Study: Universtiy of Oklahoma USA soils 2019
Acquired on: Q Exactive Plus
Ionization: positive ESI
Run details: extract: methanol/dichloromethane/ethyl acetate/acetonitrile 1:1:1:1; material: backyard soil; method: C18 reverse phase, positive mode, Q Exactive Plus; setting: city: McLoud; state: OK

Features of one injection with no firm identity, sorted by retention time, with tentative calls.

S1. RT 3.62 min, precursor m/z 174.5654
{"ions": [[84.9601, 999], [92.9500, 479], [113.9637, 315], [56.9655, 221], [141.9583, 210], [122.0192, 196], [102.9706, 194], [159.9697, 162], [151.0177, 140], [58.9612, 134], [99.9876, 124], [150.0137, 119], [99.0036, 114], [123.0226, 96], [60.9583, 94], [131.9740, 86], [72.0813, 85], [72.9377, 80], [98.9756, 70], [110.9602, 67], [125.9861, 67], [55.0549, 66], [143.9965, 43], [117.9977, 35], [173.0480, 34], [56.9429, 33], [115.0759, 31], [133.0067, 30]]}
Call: No confident formula. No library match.

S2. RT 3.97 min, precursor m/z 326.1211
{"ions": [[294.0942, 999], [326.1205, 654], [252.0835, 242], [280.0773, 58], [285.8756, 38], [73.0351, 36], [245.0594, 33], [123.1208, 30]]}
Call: Mass differences fit CH4O to 294.0942. Ranked ion formulas (unconfirmed): C19H17FNO3+ 0.32. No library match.

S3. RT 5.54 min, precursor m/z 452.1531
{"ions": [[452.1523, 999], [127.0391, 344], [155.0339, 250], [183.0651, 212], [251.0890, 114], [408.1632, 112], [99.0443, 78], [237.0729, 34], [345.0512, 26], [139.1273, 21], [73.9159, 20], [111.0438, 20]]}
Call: Mass differences fit CO2 to 408.1632. Ranked ion formulas (unconfirmed): C19H27NNaO10+ 0.27; C25H26NO5S+ 0.25; C16H26N3O12+ 0.09. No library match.

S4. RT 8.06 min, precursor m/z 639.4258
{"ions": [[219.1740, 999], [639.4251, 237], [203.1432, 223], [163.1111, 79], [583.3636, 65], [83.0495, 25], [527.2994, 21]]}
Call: Tentatively CC(C)(C)c1cc(CCC(=O)OCC2(COC(=O)CCc3cc(C(C)(C)C)c(O)c(C(C)(C)C)c3)COC2)cc(C(C)(C)C)c1O (C39H58O7, [M+H]+). (p = 0.50).
Ranked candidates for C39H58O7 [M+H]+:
0.50 CC(C)(C)c1cc(CCC(=O)OCC2(COC(=O)CCc3cc(C(C)(C)C)c(O)c(C(C)(C)C)c3)COC2)cc(C(C)(C)C)c1O
0.50 not listed
Assigned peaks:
639.4251 C39H59O7+ precursor
583.3636 C35H51O7+ loss of C4H8
219.1740 C15H23O+
203.1432 C14H19O+
163.1111 C11H15O+

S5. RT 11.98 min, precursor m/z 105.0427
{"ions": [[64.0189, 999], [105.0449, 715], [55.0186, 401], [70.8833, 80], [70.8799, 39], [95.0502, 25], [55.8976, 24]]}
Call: No confident formula. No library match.
